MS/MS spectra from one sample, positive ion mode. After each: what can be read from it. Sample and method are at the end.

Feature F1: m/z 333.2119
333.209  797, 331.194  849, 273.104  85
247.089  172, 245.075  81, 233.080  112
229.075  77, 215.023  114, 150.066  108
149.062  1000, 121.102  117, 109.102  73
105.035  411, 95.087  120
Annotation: Small ions: 121.102 C9H13+, 95.087 C7H11+. Formula candidates: C17H33O4S+, score 0.20. Elutes at 5.9 min.

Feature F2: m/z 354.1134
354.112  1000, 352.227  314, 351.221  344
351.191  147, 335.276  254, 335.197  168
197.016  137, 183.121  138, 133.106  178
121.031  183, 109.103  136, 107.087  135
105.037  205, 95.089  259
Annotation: Small ions: 109.103 C8H13+, 107.087 C8H11+. Elutes at 5.1 min.

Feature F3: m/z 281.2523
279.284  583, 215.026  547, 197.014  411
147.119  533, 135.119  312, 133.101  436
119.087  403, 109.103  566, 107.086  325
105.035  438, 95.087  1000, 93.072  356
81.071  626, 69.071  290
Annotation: Small ions: 135.119 C10H15+, 109.103 C8H13+, 81.071 C6H9+, 69.071 C5H9+. Elutes at 6.1 min.

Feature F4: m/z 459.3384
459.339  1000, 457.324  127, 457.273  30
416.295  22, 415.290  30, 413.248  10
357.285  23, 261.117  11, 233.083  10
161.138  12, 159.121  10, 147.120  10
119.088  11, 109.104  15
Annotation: No annotation. Elutes at 5.6 min.

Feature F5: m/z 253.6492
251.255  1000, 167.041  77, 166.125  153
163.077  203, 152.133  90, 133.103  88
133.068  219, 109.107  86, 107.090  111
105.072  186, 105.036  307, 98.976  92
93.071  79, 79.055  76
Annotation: Unassigned. Elutes at 5.5 min.

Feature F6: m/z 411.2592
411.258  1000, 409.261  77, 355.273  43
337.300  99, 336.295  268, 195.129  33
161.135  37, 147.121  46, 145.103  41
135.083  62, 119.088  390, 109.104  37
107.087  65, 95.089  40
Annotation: Small ions: 107.087 C8H11+. Elutes at 5.7 min.

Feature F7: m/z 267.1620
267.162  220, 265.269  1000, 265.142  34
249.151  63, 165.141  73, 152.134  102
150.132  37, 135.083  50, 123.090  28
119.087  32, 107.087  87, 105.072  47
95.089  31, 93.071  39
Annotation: Ion formula probably C15H23O4+. This scan alone may not settle the call. Some main peaks are unassigned, so the spectrum may be mixed. Elutes at 5.7 min.

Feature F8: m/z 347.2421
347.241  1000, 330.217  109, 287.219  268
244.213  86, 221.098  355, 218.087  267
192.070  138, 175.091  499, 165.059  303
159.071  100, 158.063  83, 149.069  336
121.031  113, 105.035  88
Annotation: Mass differences fit NH3 to 330.217, C2H4O2 to 287.219. Elutes at 5.2 min.

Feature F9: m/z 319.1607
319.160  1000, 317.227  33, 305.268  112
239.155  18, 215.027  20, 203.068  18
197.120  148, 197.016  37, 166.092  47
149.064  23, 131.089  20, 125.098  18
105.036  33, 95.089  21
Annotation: Unknown. Elutes at 5.1 min.

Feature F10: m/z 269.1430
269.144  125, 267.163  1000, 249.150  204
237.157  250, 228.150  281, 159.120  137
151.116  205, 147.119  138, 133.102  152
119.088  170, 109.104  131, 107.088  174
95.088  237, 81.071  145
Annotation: Mass differences fit C6H10O5 to 107.088. Small ions: 81.071 C6H9+. Elutes at 5.3 min.

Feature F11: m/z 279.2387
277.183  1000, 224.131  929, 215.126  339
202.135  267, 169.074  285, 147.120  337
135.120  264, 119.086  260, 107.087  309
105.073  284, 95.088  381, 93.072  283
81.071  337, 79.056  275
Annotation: Small ions: 79.056 C6H7+. Elutes at 5.4 min.

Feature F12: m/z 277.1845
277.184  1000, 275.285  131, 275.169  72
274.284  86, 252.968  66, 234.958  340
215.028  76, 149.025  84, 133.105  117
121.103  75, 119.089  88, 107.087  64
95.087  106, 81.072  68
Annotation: Small ions: 121.103 C9H13+, 95.087 C7H11+. Elutes at 5.2 min.

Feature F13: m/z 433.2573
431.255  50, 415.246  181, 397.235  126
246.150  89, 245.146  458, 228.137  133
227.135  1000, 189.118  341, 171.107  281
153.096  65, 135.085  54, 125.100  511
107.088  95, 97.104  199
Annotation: Mass differences fit H2O to 415.246, 2 H2O to 397.235. Elutes at 4.8 min.

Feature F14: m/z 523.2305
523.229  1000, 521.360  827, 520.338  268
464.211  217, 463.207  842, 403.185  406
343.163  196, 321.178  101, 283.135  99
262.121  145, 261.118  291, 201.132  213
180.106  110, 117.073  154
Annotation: Mass differences fit C2H4O2 to 463.207, C6H12O6 to 343.163. Elutes at 5.0 min.

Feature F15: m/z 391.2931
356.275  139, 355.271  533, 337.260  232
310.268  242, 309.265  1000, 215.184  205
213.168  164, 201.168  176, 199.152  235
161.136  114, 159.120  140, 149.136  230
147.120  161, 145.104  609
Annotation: Mass differences fit 2 H2O to 355.271, 3 H2O to 337.260. Elutes at 5.6 min.

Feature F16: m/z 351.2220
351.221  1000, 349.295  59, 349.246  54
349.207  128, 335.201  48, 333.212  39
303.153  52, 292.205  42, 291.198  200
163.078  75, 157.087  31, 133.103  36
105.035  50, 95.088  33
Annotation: Mass differences fit H2O to 333.212, C2H4O2 to 291.198. Formula candidates: C17H35O5S+, score 0.31. Elutes at 5.5 min.

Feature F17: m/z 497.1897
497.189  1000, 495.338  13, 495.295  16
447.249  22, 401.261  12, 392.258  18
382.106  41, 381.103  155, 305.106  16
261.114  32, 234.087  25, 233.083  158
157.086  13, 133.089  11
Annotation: Formula candidates: C24H30N2NaO8+, score 0.15. Elutes at 5.6 min.

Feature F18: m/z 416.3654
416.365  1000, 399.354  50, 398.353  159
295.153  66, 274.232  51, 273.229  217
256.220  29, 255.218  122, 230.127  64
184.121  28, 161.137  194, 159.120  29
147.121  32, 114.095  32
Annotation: Mass differences fit H2O to 398.353. Elutes at 5.0 min.

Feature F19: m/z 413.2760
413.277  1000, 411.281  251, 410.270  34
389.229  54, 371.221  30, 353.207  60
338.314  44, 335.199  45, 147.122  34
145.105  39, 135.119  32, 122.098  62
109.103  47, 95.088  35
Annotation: Small ions: 135.119 C10H15+, 122.098 C8H12N+, 109.103 C8H13+. Elutes at 5.4 min.

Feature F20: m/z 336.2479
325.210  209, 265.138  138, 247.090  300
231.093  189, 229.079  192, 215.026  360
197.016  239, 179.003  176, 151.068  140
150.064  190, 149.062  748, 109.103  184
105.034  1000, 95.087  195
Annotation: Small ions: 109.103 C8H13+, 95.087 C7H11+. Elutes at 6.1 min.

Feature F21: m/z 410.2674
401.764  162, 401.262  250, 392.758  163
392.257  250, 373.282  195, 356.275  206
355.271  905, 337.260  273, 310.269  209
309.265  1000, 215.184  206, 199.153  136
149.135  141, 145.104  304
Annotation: Mass differences fit H2O to 392.257. Elutes at 5.6 min.

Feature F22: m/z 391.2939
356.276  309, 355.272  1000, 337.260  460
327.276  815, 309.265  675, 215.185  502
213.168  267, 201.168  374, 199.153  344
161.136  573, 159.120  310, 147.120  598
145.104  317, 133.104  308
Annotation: Mass differences fit 2 H2O to 355.272, 3 H2O to 337.260, CH2O2 + H2O to 327.276. Elutes at 5.4 min.

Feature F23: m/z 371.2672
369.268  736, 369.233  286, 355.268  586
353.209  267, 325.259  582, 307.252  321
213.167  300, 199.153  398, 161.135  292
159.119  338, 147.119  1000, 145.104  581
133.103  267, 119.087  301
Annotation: Mass differences fit CH2O2 to 325.259, CH2O2 + H2O to 307.252. Elutes at 5.7 min.

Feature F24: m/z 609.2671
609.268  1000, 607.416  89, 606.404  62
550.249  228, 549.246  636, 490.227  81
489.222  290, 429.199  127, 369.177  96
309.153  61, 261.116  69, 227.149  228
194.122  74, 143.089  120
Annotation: Mass differences fit C2H4O2 to 549.246, C6H12O6 to 429.199. Elutes at 5.2 min.

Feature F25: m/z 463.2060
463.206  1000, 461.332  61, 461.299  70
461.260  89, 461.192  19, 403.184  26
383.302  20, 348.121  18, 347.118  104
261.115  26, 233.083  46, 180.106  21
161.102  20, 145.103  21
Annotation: Mass differences fit C2H4O2 to 403.184. Elutes at 5.3 min.

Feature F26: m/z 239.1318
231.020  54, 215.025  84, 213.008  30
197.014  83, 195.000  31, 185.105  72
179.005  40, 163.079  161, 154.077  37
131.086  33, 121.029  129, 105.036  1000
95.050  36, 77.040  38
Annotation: Formula candidates: C10H23O4S+, score 0.15. Elutes at 5.8 min.

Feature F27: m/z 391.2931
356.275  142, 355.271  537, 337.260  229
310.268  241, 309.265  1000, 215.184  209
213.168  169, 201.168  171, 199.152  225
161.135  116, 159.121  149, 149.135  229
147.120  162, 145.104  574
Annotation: Mass differences fit 2 H2O to 355.271, 3 H2O to 337.260. Elutes at 5.6 min.

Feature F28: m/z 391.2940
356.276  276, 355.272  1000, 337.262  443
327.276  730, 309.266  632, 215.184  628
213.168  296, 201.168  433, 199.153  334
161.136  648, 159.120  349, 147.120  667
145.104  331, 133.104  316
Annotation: Mass differences fit 2 H2O to 355.272, 3 H2O to 337.262, CH2O2 + H2O to 327.276. Elutes at 5.4 min.

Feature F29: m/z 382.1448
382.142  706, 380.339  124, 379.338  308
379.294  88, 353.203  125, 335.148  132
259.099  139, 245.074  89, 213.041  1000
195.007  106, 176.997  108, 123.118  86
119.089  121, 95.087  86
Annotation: Small ions: 123.118 C9H15+, 95.087 C7H11+. Elutes at 5.8 min.

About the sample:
Organism or sample type: Homo sapiens
Acquired on: impact
Study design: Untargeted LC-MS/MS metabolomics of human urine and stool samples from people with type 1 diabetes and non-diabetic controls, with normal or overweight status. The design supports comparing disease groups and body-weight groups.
Material: Stool
Method: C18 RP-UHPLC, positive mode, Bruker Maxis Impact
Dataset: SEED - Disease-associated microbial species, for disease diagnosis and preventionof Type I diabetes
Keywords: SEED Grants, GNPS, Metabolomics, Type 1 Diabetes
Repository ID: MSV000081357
